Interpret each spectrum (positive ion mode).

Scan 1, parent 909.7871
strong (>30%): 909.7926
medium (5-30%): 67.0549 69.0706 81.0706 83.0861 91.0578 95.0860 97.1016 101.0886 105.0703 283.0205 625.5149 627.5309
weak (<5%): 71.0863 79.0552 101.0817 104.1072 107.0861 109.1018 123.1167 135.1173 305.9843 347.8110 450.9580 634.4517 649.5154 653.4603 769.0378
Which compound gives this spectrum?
Best ion formula, uncertain: C57H106NaO6+. Retention time: 5.4 min.
Peak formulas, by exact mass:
  67.0549 C5H7+
  69.0706 C5H9+
  71.0863 C5H11+
  79.0552 C6H7+
  81.0706 C6H9+
  83.0861 C6H11+
  95.0860 C7H11+
  97.1016 C7H13+
  105.0703 C8H9+
  107.0861 C8H11+
  109.1018 C8H13+
  123.1167 C9H15+
  135.1173 C10H15+
  909.7926 precursor

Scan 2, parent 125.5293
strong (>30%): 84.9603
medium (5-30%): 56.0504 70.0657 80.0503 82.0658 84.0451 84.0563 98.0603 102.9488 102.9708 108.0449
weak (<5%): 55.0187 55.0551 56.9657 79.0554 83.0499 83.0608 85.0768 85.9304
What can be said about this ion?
No confident formula. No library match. Retention time: 5.9 min.

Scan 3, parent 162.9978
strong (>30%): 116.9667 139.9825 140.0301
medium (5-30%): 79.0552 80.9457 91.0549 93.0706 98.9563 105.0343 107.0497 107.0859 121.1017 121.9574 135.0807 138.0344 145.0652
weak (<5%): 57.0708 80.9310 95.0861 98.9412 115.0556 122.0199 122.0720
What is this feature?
No confident formula. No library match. Retention time: 5.9 min.

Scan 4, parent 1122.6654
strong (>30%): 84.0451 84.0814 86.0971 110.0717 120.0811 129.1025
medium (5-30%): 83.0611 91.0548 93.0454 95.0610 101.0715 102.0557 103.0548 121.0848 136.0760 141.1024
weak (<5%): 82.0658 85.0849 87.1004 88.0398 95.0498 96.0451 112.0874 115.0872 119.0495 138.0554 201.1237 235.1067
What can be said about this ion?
Small ions: 120.0811 C8H10N+, 110.0717 C5H8N3+, 103.0548 C8H7+, 102.0557 C4H8NO2+, 101.0715 C4H9N2O+, 95.0610 C5H7N2+, 93.0454 C5H5N2+, 91.0548 C7H7+, 86.0971 C5H12N+, 84.0814 C5H10N+, 84.0451 C4H6NO+, 83.0611 C4H7N2+. Commonly read as 120.0811 (phenylalanine immonium), 110.0717 (histidine immonium), 91.0548 (benzyl or tropylium), though other structures fit. No confident formula. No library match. Retention time: 6.0 min.

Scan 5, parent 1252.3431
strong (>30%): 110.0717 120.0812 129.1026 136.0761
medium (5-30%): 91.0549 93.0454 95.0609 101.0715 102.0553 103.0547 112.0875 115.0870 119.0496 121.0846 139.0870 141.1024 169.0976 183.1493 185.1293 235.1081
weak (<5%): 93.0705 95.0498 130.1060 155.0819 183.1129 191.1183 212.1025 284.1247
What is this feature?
Small ions: 120.0812 C8H10N+, 115.0870 C5H11N2O+, 110.0717 C5H8N3+, 103.0547 C8H7+, 102.0553 C4H8NO2+, 101.0715 C4H9N2O+, 95.0609 C5H7N2+, 93.0454 C5H5N2+, 91.0549 C7H7+. Commonly read as 120.0812 (phenylalanine immonium), 110.0717 (histidine immonium), 91.0549 (benzyl or tropylium), though other structures fit. No confident formula. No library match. Retention time: 6.0 min.

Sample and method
Sample origin: Mus musculus
Mass spectrometer: Q Exactive Plus
Material: plasma
Health: influenza
Latitude and longitude as deposited: 35.19 N, 97.44 W
Extract: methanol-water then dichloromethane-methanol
Treatment: influenza A virus infection
Method: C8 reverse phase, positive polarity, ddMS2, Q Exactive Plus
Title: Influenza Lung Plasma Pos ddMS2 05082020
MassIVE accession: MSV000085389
